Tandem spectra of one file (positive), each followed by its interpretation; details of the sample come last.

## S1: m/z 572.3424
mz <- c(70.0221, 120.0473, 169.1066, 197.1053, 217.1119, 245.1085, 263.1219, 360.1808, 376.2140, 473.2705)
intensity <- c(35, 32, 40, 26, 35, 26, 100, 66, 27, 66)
Unassigned. RT 195 s.

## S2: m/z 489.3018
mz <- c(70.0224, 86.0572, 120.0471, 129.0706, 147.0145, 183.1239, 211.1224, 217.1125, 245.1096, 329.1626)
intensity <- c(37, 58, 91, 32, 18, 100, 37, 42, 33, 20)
Unknown. RT 199 s.

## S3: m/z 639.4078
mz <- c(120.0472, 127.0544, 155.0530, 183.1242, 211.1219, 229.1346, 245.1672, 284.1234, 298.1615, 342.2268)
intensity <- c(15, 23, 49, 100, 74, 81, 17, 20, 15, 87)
Low-mass fragments fit 127.0544 C10H7+. RT 202 s.

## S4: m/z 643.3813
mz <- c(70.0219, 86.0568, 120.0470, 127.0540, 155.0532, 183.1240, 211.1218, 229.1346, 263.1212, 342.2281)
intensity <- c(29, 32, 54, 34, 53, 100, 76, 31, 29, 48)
Low-mass fragments fit 127.0540 C10H7+. RT 207 s.

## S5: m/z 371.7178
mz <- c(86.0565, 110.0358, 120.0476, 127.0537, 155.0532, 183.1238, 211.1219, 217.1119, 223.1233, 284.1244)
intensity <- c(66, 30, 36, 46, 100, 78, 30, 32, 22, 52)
Low-mass fragments fit 127.0537 C10H7+. RT 212 s.

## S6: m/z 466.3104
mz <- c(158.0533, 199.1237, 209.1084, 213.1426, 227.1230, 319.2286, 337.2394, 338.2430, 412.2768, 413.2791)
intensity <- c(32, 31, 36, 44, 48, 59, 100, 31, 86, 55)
Losses from the precursor: 3 H2O to 412.2768. RT 229 s.

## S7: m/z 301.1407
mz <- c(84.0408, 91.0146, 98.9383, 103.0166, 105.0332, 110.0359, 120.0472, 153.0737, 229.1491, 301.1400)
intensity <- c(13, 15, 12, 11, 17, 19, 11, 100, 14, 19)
No confident match or formula. RT 231 s.

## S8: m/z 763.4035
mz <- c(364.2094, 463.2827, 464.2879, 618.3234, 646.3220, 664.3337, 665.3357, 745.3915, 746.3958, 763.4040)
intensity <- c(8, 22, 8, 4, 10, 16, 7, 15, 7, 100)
Losses from the precursor: H2O to 745.3915. RT 238 s.

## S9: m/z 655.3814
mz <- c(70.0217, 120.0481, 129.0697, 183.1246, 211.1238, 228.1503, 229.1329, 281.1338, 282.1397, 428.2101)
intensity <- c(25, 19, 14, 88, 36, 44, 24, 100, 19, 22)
Unassigned. RT 241 s.

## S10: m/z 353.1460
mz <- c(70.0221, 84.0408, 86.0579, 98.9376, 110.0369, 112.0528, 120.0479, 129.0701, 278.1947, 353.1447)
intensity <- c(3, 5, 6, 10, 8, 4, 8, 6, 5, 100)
Unknown. RT 247 s.

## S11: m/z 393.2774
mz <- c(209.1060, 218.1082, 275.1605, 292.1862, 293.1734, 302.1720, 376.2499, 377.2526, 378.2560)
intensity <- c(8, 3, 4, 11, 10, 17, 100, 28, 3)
Losses from the precursor: NH3 to 376.2499. Formula candidates: C22H37N2O4+ (43% of fragment height). RT 264 s.

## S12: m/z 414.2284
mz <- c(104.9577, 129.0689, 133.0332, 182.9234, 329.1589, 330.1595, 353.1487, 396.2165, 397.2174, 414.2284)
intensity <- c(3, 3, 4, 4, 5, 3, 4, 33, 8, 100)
Losses from the precursor: H2O to 396.2165. RT 285 s.

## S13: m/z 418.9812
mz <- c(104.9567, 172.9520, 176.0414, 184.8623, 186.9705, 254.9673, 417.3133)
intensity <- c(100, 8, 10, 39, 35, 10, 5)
Likely inorganic or metal-containing ion. RT 386 s.

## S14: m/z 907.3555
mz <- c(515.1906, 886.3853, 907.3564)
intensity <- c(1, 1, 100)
Ion formula probably C42H60NaO20+. This scan alone may not settle the call. RT 392 s.

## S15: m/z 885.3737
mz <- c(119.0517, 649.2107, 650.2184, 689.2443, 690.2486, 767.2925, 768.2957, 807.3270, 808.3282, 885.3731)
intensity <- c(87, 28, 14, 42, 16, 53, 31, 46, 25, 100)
Ion formula probably C42H61O20+. Another ion of the same compound would help confirm this. RT 394 s.
Fragment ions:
  885.3731 C42H61O20+ precursor
  807.3270 C36H55O20+ loss of C6H6
  768.2957 C40H48O15+•
  767.2925 C40H47O15+ loss of C2H14O5
  650.2184 C31H38O15+•
  649.2107 C31H37O15+

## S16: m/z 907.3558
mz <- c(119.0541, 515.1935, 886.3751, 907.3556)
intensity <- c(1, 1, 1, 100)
Ion formula probably C42H60NaO20+. This scan alone may not settle the call. RT 397 s.

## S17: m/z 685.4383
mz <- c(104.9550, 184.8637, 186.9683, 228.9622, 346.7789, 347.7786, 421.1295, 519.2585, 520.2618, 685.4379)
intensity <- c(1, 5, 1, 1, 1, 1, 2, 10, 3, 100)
Ion formula probably C42H63NaO4P+. Another ion of the same compound would help confirm this. RT 410 s.

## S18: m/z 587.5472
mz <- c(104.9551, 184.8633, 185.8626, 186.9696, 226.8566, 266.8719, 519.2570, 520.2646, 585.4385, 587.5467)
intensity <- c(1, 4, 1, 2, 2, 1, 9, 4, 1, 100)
Likely inorganic or metal-containing ion. This scan alone may not settle the call. RT 421 s.

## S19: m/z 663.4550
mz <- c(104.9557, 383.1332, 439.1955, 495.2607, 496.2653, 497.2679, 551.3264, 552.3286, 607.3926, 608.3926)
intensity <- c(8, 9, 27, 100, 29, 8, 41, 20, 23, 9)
Ion formula probably C42H64O4P+. This spectrum alone may not be enough to confirm it. Some main peaks are unassigned, so the spectrum may be mixed. RT 507 s.

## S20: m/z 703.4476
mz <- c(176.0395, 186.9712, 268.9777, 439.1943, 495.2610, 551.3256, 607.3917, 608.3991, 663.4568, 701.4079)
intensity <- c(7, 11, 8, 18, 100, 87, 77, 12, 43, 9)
Ion formula probably C42H65NaO5P+. RT 508 s.
Fragment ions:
  663.4568 C42H64O4P+ loss of HNaO
  551.3256 C32H49NaO4P+ loss of C10H16O
  495.2610 C28H41NaO4P+

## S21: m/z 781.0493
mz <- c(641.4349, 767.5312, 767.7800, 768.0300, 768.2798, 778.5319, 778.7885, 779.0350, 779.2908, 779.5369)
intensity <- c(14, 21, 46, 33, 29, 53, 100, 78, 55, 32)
Ion formula probably C34H21O22+. This scan alone may not settle the call. Some main peaks are unassigned, so the spectrum may be mixed. RT 523 s.

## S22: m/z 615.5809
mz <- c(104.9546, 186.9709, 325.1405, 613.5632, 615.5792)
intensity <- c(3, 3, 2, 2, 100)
Likely inorganic or metal-containing ion. RT 528 s.

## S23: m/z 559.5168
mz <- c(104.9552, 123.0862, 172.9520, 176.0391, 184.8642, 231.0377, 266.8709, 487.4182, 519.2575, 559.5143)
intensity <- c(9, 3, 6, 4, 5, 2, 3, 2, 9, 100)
Likely inorganic or metal-containing ion. This scan alone may not settle the call. RT 547 s.

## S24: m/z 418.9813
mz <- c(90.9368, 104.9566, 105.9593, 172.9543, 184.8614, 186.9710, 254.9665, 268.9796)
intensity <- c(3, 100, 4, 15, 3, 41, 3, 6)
Likely inorganic or metal-containing ion. RT 568 s.

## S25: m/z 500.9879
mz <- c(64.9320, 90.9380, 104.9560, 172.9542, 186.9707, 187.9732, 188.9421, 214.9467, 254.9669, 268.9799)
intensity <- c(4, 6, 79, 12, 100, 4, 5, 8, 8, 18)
Likely inorganic or metal-containing ion. RT 568 s.

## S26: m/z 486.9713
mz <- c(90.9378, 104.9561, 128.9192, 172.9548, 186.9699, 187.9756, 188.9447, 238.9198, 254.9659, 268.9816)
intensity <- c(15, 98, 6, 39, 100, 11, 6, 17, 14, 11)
Likely inorganic or metal-containing ion. RT 568 s.

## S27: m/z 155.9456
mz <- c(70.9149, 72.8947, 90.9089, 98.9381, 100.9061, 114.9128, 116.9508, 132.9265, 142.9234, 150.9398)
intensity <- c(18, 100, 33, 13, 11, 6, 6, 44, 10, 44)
Likely inorganic or metal-containing ion. RT 575 s.

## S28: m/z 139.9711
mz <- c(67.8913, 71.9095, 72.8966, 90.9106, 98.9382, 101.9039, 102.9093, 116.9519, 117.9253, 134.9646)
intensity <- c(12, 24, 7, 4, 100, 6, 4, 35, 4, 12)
Likely inorganic or metal-containing ion. RT 578 s.

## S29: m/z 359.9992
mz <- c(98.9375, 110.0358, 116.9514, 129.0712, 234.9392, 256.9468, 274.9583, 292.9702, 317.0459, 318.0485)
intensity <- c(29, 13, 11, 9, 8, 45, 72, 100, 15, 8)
Likely inorganic or metal-containing ion. RT 585 s.

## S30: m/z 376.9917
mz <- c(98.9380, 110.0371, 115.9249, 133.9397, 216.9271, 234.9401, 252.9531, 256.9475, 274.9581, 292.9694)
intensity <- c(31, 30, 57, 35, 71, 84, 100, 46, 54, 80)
Likely inorganic or metal-containing ion. RT 588 s.

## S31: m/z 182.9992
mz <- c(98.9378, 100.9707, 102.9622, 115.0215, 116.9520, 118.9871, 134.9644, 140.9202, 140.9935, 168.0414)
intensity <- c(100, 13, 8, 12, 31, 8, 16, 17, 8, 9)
Likely inorganic or metal-containing ion. RT 592 s.

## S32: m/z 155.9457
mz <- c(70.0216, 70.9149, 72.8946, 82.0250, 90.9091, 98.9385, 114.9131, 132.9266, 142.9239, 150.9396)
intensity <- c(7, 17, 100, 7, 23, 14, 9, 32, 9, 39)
Likely inorganic or metal-containing ion. RT 598 s.

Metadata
Organism or sample type: Paenibacillus
MS platform: impact HD
Sample metadata: time: 96 h; treatment: coffee extract; material: bacterial culture extract; medium: Nutrient Broth
Project: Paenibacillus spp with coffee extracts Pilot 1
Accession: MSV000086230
